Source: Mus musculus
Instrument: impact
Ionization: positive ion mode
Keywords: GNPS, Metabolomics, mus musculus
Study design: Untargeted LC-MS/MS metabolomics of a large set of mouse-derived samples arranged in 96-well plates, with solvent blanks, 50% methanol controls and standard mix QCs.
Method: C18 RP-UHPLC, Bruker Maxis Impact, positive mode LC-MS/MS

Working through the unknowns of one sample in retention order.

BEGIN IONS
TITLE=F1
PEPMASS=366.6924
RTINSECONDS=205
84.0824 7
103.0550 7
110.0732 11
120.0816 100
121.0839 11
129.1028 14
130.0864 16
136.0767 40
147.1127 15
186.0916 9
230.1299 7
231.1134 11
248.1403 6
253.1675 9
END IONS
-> Low-mass fragments fit 147.1127 C6H15N2O2+, 130.0864 C6H12NO2+, 103.0550 C8H7+. No formula scored well. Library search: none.

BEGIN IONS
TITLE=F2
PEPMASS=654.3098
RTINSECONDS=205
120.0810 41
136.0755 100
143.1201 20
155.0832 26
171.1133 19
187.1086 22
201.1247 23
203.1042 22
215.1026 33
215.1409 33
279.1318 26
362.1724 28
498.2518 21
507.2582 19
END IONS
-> Low-mass fragments fit 171.1133 C8H15N2O2+. No formula scored well. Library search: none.

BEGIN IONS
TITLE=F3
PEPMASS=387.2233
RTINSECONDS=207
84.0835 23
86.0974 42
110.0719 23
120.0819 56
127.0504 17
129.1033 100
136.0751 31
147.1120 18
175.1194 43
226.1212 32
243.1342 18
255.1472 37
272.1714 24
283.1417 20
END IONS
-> Low-mass fragments fit 127.0504 C5H7N2O2+, 110.0719 C5H8N3+. Commonly read as 110.0719 (histidine immonium), though other structures fit. No formula scored well. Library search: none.

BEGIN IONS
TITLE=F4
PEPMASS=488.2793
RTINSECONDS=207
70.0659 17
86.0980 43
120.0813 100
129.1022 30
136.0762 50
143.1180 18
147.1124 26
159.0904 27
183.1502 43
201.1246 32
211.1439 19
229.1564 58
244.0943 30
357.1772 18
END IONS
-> Low-mass fragments fit 143.1180 C7H15N2O+, 70.0659 C4H8N+. Commonly read as 70.0659 (proline immonium), though other structures fit. No formula scored well. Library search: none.

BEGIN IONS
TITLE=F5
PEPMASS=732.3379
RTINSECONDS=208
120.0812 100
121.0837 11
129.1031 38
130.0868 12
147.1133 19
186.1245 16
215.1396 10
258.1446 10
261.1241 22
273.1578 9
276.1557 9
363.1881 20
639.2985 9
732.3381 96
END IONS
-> Low-mass fragments fit 147.1133 C6H15N2O2+, 130.0868 C6H12NO2+. No formula scored well. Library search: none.

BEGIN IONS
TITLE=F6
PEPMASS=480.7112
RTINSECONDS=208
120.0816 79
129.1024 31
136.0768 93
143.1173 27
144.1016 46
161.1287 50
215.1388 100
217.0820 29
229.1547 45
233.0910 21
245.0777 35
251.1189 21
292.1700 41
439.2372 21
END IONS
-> Low-mass fragments fit 161.1287 C7H17N2O2+. No formula scored well. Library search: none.

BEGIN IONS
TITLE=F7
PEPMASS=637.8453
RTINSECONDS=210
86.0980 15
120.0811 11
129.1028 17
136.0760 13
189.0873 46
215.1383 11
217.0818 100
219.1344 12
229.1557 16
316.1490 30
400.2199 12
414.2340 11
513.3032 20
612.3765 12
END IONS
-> No formula scored well. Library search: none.

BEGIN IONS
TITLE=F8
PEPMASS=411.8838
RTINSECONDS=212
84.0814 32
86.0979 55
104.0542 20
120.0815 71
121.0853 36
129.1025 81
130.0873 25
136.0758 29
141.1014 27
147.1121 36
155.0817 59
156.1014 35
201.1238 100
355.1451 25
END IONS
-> Low-mass fragments fit 155.0817 C7H11N2O2+, 84.0814 C5H10N+. Commonly read as 84.0814 (lysine or pipecolate immonium), though other structures fit. No formula scored well. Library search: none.

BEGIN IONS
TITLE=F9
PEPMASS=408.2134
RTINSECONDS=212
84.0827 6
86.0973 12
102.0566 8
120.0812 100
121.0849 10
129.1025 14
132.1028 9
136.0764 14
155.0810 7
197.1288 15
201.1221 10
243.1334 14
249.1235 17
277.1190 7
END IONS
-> Ion C20H30N3O6+, likely [M+H]+ of C20H29N3O6; structure open. This scan alone may not settle the call. Confidence 0.87.
Peaks:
- m/z 277.1190 C14H17N2O4+ (loss of C6H13NO2)
- m/z 249.1235 C13H17N2O3+ (loss of C7H13NO3)
- m/z 197.1288 C10H17N2O2+
- m/z 155.0810 C7H11N2O2+
- m/z 132.1028 C6H14NO2+
- m/z 86.0973 C5H12N+

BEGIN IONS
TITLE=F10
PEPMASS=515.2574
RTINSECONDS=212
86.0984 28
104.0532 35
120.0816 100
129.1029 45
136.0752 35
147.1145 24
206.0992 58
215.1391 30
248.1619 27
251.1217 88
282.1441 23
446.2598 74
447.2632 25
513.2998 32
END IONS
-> No formula scored well. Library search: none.

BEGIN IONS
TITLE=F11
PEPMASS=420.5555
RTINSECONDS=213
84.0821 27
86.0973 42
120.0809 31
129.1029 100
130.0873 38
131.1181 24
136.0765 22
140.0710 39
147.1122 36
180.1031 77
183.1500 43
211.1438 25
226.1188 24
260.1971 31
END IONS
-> Low-mass fragments fit 140.0710 C7H10NO2+, 131.1181 C6H15N2O+. No formula scored well. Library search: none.

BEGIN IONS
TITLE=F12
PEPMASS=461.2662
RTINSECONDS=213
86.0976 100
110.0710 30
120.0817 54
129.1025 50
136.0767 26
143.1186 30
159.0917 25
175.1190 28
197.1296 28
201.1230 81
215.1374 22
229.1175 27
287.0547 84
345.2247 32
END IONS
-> Ion formula probably C25H37N2O6+. May be an in-source fragment. Confidence 0.72.
Peaks:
- m/z 201.1230 C9H17N2O3+
- m/z 197.1296 C10H17N2O2+
- m/z 159.0917 C10H11N2+
- m/z 143.1186 C7H15N2O+
- m/z 86.0976 C5H12N+

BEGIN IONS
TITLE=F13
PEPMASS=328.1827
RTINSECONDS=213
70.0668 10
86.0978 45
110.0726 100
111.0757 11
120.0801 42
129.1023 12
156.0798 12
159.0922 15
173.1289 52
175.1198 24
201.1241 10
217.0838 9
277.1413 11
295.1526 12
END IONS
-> No formula scored well. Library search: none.

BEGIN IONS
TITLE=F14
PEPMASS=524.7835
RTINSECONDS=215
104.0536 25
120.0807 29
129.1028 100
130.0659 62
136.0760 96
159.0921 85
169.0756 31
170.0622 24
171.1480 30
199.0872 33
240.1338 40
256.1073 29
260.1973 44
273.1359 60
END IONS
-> Low-mass fragments fit 159.0921 C10H11N2+, 130.0659 C9H8N+. Commonly read as 159.0921 (tryptophan immonium), 130.0659 (indole methylene), though other structures fit. No formula scored well. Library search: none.

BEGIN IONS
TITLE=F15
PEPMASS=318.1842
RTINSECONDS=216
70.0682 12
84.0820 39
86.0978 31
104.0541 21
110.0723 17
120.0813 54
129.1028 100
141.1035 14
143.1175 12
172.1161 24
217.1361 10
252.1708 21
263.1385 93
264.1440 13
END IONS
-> No formula scored well. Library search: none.

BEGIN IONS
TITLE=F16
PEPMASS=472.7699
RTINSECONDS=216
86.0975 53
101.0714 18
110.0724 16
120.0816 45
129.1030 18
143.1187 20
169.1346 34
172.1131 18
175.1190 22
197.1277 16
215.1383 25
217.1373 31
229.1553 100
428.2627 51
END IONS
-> Low-mass fragments fit 172.1131 C12H14N+, 169.1346 C9H17N2O+, 143.1187 C7H15N2O+, 101.0714 C4H9N2O+. No formula scored well. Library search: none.

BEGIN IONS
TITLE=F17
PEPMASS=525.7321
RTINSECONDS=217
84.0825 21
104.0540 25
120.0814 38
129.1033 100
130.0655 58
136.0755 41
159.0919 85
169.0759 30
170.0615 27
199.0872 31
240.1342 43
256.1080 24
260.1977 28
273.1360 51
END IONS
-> Low-mass fragments fit 159.0919 C10H11N2+, 130.0655 C9H8N+. Commonly read as 159.0919 (tryptophan immonium), 130.0655 (indole methylene), though other structures fit. No formula scored well. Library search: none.

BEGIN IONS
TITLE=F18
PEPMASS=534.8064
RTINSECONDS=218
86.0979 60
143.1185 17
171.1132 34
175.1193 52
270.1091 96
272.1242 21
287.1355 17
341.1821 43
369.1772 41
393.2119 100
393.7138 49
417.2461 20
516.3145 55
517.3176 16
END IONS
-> Low-mass fragments fit 171.1132 C8H15N2O2+, 143.1185 C7H15N2O+. No formula scored well. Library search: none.

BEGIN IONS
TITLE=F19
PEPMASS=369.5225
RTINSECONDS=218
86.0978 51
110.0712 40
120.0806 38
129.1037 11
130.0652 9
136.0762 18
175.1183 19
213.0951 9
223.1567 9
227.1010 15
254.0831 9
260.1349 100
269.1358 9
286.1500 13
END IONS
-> Low-mass fragments fit 130.0652 C9H8N+, 110.0712 C5H8N3+. Commonly read as 110.0712 (histidine immonium), though other structures fit. No formula scored well. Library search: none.

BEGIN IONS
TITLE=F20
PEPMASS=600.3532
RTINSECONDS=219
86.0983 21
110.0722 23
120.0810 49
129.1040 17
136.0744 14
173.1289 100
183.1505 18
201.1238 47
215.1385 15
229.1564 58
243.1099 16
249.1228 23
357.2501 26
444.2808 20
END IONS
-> Low-mass fragments fit 173.1289 C8H17N2O2+. No formula scored well. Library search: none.

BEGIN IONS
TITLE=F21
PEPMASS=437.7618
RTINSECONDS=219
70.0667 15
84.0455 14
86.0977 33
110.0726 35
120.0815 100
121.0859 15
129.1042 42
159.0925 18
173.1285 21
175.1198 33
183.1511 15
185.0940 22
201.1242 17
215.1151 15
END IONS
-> Low-mass fragments fit 159.0925 C10H11N2+. Commonly read as 159.0925 (tryptophan immonium), though other structures fit. No formula scored well. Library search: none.

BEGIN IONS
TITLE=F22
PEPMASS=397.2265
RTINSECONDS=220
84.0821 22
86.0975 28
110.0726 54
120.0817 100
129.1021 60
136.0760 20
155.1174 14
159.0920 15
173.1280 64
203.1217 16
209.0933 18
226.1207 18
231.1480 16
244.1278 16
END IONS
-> Low-mass fragments fit 159.0920 C10H11N2+. No formula scored well. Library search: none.

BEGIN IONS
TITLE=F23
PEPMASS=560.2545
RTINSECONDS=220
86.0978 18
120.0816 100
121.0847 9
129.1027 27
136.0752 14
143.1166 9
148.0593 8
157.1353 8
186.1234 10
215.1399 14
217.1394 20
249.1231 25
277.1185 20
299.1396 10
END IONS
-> No formula scored well. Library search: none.

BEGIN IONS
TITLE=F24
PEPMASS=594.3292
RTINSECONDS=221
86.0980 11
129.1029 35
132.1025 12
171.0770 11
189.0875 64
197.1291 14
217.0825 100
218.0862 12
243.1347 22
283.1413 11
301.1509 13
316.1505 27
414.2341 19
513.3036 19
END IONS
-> Low-mass fragments fit 171.0770 C7H11N2O3+, 132.1025 C6H14NO2+. No formula scored well. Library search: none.

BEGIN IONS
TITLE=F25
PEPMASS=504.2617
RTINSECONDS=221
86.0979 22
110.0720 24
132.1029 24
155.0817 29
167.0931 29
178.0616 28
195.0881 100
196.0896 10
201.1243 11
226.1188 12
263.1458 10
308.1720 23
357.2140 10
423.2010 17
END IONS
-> Low-mass fragments fit 167.0931 C7H11N4O+, 155.0817 C7H11N2O2+, 132.1029 C6H14NO2+. No formula scored well. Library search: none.

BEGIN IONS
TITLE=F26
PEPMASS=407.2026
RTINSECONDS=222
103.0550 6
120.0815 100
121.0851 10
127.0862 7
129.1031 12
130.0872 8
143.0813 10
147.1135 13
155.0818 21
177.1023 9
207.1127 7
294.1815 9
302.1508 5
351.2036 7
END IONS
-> Low-mass fragments fit 155.0818 C7H11N2O2+, 147.1135 C6H15N2O2+, 143.0813 C6H11N2O2+, 130.0872 C6H12NO2+, 103.0550 C8H7+. No formula scored well. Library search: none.

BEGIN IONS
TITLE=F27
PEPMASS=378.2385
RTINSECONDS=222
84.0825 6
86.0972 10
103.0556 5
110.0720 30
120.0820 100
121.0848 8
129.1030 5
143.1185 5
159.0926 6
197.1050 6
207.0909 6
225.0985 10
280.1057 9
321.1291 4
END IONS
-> Ion C20H32N3O4+, likely [M+H]+ of C20H31N3O4; structure open. Confidence 0.80.
Candidates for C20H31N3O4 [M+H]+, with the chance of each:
- 0.23 Phe-Val-Ile, CCC(C)C(NC(=O)C(NC(=O)C(N)Cc1ccccc1)C(C)C)C(=O)O
- 0.08 Phe-Val-Leu, CC(C)CC(NC(=O)C(NC(=O)C(N)Cc1ccccc1)C(C)C)C(=O)O
- 0.07 Phe-Ile-Val, CCC(C)C(NC(=O)C(N)Cc1ccccc1)C(=O)NC(C(=O)O)C(C)C
- 0.05 Phe-Leu-Val, CC(C)CC(NC(=O)C(N)Cc1ccccc1)C(=O)NC(C(=O)O)C(C)C
- 0.57 other
Peaks:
- m/z 159.0926 C10H11N2+
- m/z 143.1185 C7H15N2O+
- m/z 110.0720 C5H8N3+
- m/z 86.0972 C5H12N+

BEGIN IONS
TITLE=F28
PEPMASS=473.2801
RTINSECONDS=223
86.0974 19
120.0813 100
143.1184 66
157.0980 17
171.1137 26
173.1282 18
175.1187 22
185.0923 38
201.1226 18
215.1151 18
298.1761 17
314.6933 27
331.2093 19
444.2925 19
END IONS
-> Ion C22H41N4O5S+, likely [M+H]+ of C22H40N4O5S; structure open. This scan alone may not settle the call. Confidence 0.76.
Peaks:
- m/z 215.1151 C8H15N4O3+
- m/z 185.0923 C8H13N2O3+
- m/z 175.1187 C6H15N4O2+
- m/z 173.1282 C8H17N2O2+
- m/z 171.1137 C8H15N2O2+
- m/z 157.0980 C7H13N2O2+
- m/z 143.1184 C7H15N2O+
- m/z 86.0974 C5H12N+

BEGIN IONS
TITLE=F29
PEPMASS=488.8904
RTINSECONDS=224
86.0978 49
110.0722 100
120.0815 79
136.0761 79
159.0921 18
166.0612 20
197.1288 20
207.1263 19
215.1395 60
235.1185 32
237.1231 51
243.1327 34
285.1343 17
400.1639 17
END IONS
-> Low-mass fragments fit 159.0921 C10H11N2+. Commonly read as 159.0921 (tryptophan immonium), though other structures fit. No formula scored well. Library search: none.
